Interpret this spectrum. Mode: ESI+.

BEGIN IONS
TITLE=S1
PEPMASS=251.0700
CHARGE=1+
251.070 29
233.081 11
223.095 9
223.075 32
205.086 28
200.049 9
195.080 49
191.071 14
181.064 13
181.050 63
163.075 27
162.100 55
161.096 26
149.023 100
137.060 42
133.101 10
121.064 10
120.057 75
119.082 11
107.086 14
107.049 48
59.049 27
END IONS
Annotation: Tentative composition C16H11O3+. tR 9.2 min.

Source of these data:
Listed for the study as a whole: Aspergillaceae sp., Meruliaceae sp.
Acquired on: Q Exactive Plus
Material: unwetted wood shavings
Extract: 50/50 methanol/water
Project: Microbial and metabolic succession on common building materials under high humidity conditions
Keywords: metabolomics, built environment, wood
